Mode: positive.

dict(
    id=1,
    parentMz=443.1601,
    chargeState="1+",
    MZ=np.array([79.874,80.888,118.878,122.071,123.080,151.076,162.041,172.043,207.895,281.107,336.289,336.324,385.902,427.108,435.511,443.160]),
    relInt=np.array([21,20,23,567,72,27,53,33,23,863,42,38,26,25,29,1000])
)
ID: Best ion formula, uncertain: C18H27N4O7S+. (p = 0.67). RT = 135 s.
Candidates for C18H26N4O7S [M+H]+, with the chance of each: Cc1ncc(Cn2c(C)c(CCOC3OC(CO)C(O)C(O)C3O)sc2=O)c(N)n1 (in silico): 17%; none of these: 83%
Peak formulas, by exact mass: 443.160: C18H27N4O7S+ precursor; 281.107: C12H17N4O2S+; 122.071: C6H8N3+

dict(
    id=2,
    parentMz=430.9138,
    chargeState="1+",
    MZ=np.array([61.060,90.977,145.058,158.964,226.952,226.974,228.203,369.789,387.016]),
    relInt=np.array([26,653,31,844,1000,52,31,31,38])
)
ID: Likely inorganic or metal-containing ion. (p = 0.80). RT = 108 s

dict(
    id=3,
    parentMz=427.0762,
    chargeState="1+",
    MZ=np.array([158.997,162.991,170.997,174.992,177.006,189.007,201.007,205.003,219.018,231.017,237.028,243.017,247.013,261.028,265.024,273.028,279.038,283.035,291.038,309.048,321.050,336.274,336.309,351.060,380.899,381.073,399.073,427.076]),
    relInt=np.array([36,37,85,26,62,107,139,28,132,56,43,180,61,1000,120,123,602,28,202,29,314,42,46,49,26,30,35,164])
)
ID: Formula candidates: C12H19N4O11S+ (score 0.10, explains 92%). Mass differences fit C6H10O5 to 265.024. RT = 113 s

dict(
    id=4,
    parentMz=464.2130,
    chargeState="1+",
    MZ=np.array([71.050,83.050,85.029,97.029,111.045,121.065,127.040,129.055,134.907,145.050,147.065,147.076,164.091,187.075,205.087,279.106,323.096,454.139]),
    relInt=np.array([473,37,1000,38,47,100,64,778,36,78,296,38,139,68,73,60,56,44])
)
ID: [M+NH4]+ of C20H30O11; a weak lead is CC1OC(OCC2OC(OCCc3ccc(O)cc3)C(O)C(O)C2O)C(O)C(O)C1O or something close to it. Class: Organooxygen compounds. (p = 0.51). RT = 209 s.
Candidates for C20H30O11 [M+NH4]+, with the chance of each: crosatoside B, CC1OC(OC2C(OCCc3ccc(O)cc3)OC(CO)C(O)C2O)C(O)C(O)C1O: 8%; CC1OC(OCC2OC(Oc3ccc(CCO)cc3)C(O)C(O)C2O)C(O)C(O)C1O: 7%; CC1OC(OCC2OC(OCCc3ccc(O)cc3)C(O)C(O)C2O)C(O)C(O)C1O: 5%; none of these: 80%
Peak formulas, by exact mass: 205.087: C12H13O3+; 187.075: C12H11O2+; 164.091: C6H14NO4+; 147.065: C6H11O4+; 145.050: C6H9O4+; 129.055: C6H9O3+; 127.040: C6H7O3+; 121.065: C8H9O+; 111.045: C6H7O2+; 85.029: C4H5O2+; 71.050: C4H7O+

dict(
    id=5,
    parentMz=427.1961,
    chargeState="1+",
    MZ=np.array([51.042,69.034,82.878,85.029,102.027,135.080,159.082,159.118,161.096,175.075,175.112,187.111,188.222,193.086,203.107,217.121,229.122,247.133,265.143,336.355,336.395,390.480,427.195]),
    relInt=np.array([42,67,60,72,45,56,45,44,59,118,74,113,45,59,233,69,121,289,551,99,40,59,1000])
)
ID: Best ion formula, uncertain: C21H31O9+. (p = 0.88). RT = 203 s.
Peak formulas, by exact mass: 427.195: C21H31O9+ precursor; 265.143: C15H21O4+; 247.133: C15H19O3+; 229.122: C15H17O2+; 217.121: C14H17O2+; 203.107: C13H15O2+; 193.086: C11H13O3+; 187.111: C13H15O+; 175.112: C12H15O+; 175.075: C11H11O2+; 161.096: C11H13O+; 159.118: C12H15+; 135.080: C9H11O+; 85.029: C4H5O2+; 69.034: C4H5O+

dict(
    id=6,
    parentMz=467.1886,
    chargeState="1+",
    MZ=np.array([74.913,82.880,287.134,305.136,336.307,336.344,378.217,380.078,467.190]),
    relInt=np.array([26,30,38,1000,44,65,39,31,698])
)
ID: Best ion formula, uncertain: C21H32NaO10+. (p = 0.74). RT = 198 s.
Peak formulas, by exact mass: 467.190: C21H32NaO10+ precursor; 305.136: C15H22NaO5+

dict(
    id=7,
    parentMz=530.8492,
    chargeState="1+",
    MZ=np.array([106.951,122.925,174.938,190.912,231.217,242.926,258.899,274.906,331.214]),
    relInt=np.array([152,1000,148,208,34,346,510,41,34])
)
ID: Likely inorganic or metal-containing ion. (p = 0.80). RT = 108 s

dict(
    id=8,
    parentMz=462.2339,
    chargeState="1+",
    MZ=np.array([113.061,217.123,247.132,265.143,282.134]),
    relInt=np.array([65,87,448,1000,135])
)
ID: C21H36NO10+; most likely C21H32O10 as [M+NH4]+. No structure assigned. (p = 0.81). RT = 204 s.
Peak formulas, by exact mass: 282.134: C14H20NO5+; 265.143: C15H21O4+; 247.132: C15H19O3+; 217.123: C14H17O2+; 113.061: C6H9O2+

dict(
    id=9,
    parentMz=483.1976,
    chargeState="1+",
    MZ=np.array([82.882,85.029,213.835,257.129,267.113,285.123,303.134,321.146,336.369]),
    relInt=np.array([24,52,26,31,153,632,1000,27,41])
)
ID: C22H31N2O10+; most likely C22H30N2O10 as [M+H]+. No structure assigned. (p = 0.76). RT = 192 s.
Peak formulas, by exact mass: 303.134: C16H19N2O4+; 285.123: C16H17N2O3+; 85.029: C4H5O2+

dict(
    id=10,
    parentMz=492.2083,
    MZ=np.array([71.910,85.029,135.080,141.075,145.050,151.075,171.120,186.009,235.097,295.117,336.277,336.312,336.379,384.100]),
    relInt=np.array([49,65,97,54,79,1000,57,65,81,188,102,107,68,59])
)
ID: C21H34NO12+; most likely C21H30O12 as [M+NH4]+. No structure assigned. (p = 0.79). RT = 215 s.
Candidates for C21H30O12 [M+NH4]+, with the chance of each: 4-Allyl-o-phenylenebis(beta-D-glucopyranoside), C=CCc1ccc(OC2OC(CO)C(O)C(O)C2O)c(OC2OC(CO)C(O)C(O)C2O)c1: 21%; none of these: 79%
Peak formulas, by exact mass: 295.117: C15H19O6+; 235.097: C13H15O4+; 151.075: C9H11O2+; 145.050: C6H9O4+; 135.080: C9H11O+; 85.029: C4H5O2+

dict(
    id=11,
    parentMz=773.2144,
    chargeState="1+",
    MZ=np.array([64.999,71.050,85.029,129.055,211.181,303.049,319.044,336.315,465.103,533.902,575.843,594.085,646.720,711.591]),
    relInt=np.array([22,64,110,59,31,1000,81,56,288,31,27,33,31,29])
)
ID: C33H41O21+; most likely C33H40O21 as [M+H]+. No structure assigned. Class: Flavonoids. (p = 0.99). RT = 209 s.
Candidates for C33H40O21 [M+H]+, with the chance of each: CC1OC(OC2C(Oc3c(-c4ccc(O)c(O)c4)oc4cc(OC5OC(CO)C(O)C(O)C5O)cc(O)c4c3=O)OC(CO)C(O)C2O)C(O)C(O)C1O: 8%; CC1OC(OCC2OC(Oc3c(-c4ccc(O)cc4)oc4cc(O)c(OC5OC(CO)C(O)C(O)C5O)c(O)c4c3=O)C(O)C(O)C2O)C(O)C(O)C1O: 4%; CC1OC(OCC2OC(Oc3cc(O)c4c(=O)c(OC5OC(CO)C(O)C(O)C5O)c(-c5ccc(O)c(O)c5)oc4c3)C(O)C(O)C2O)C(O)C(O)C1O: 3%; none of these: 85%
Peak formulas, by exact mass: 465.103: C21H21O12+; 319.044: C15H11O8+; 303.049: C15H11O7+; 129.055: C6H9O3+; 85.029: C4H5O2+; 71.050: C4H7O+

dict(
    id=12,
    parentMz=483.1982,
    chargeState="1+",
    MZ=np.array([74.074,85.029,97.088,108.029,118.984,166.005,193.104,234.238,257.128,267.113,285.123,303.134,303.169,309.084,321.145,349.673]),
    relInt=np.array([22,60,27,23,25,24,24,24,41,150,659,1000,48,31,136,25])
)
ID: C22H31N2O10+; most likely C22H30N2O10 as [M+H]+. No structure assigned. (p = 0.75). RT = 117 s.
Peak formulas, by exact mass: 321.145: C16H21N2O5+; 303.134: C16H19N2O4+; 285.123: C16H17N2O3+; 257.128: C15H17N2O2+; 85.029: C4H5O2+

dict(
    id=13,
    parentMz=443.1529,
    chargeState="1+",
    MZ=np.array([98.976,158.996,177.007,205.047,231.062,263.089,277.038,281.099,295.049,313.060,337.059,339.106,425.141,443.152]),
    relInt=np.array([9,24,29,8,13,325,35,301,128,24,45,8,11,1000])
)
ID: C18H28NaO11+; most likely C18H28O11 as [M+Na]+. No structure assigned. This scan alone may not settle the call. (p = 0.92). RT = 214 s.
Candidates for C18H28O11 [M+Na]+, with the chance of each: COC(=O)C1=COC(OC2OC(CO)C(O)C(O)C2O)C2C(C)(O)CC(O)C12C (in silico): 8%; COC(=O)C1=C2CC(O)C(C)C2C(OC2OC(CO)C(O)C(O)C2O)OC1OC: 4%; none of these: 88%
Peak formulas, by exact mass: 443.152: C18H28NaO11+ precursor; 281.099: C12H18NaO6+; 263.089: C12H16NaO5+; 231.062: C11H12NaO4+

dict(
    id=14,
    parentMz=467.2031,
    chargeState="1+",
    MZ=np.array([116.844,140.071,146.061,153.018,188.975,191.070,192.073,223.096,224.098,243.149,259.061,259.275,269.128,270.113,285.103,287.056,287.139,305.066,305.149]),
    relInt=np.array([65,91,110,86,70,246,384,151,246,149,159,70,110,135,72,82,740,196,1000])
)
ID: C22H31N2O9+; most likely C22H30N2O9 as [M+H]+. No structure assigned. This scan alone may not settle the call. (p = 0.81). RT = 212 s.
Peak formulas, by exact mass: 305.149: C16H21N2O4+; 305.066: C15H13O7+; 287.139: C16H19N2O3+; 270.113: C16H16NO3+; 269.128: C16H17N2O2+; 259.061: C14H11O5+; 243.149: C15H19N2O+; 223.096: C12H15O4+; 191.070: C11H11O3+; 153.018: C7H5O4+; 146.061: C9H8NO+; 140.071: C7H10NO2+

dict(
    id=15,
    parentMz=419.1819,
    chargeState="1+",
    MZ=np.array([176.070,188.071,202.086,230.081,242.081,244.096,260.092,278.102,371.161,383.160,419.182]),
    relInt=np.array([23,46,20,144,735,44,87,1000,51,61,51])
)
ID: Formula candidates: C21H27N2O7+ (score 0.57, explains 95%). The first would be C21H26N2O7 as [M+H]+. Under C21H27N2O7+: fragment formulas: 383.160 C21H23N2O5+, 371.161 C20H23N2O5+, 278.102 C14H16NO5+, 260.092 C14H14NO4+, 244.096 C14H14NO3+, 242.081 C14H12NO3+, 230.081 C13H12NO3+, 188.071 C11H10NO2+. RT = 213 s

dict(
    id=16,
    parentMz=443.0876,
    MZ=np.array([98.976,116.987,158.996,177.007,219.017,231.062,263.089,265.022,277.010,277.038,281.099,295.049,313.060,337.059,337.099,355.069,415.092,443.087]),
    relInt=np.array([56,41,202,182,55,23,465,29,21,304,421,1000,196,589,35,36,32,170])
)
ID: Formula candidates: C16H19N4O9S+ (score 0.09, explains 97%). RT = 215 s

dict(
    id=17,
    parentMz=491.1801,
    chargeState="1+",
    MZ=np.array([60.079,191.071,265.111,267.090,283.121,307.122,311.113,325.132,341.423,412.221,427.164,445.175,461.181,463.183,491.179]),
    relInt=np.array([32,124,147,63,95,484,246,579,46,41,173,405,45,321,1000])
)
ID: Formula candidates: C18H35O13S+ (score 0.35, explains 86%). Mass differences fit CH2O2 to 445.175, CH2O2 + H2O to 427.164. RT = 205 s

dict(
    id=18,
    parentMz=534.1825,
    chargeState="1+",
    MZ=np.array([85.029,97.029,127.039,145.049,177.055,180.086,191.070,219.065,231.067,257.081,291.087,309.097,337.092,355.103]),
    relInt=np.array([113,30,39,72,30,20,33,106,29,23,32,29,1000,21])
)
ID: Best ion formula, uncertain: C22H32NO14+. (p = 0.66). RT = 198 s.
Peak formulas, by exact mass: 337.092: C16H17O8+; 219.065: C12H11O4+; 145.049: C6H9O4+; 85.029: C4H5O2+

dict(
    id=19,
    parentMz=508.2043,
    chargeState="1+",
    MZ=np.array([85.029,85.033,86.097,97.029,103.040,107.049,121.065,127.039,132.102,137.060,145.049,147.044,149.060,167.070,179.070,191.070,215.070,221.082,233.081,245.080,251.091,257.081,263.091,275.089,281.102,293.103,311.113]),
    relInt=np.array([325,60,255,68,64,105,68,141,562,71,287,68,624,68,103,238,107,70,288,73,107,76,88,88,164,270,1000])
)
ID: Best ion formula, uncertain: C21H34NO13+. This scan alone may not settle the call. (p = 0.70). RT = 117 s.
Peak formulas, by exact mass: 311.113: C15H19O7+; 281.102: C14H17O6+; 263.091: C14H15O5+; 257.081: C15H13O4+; 251.091: C13H15O5+; 245.080: C14H13O4+; 233.081: C13H13O4+; 221.082: C12H13O4+; 215.070: C13H11O3+; 191.070: C11H11O3+; 179.070: C10H11O3+; 167.070: C9H11O3+; 149.060: C9H9O2+; 147.044: C9H7O2+; 145.049: C6H9O4+; 137.060: C8H9O2+; 127.039: C6H7O3+; 121.065: C8H9O+; 107.049: C7H7O+; 103.040: C4H7O3+; 97.029: C5H5O2+; 85.029: C4H5O2+

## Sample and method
Organism or sample type: Notocactus
Instrument: Orbitrap Fusion
Material: leaf
Setting: botanical garden, adult live plants
Project: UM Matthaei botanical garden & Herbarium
Keywords: Plant peptides
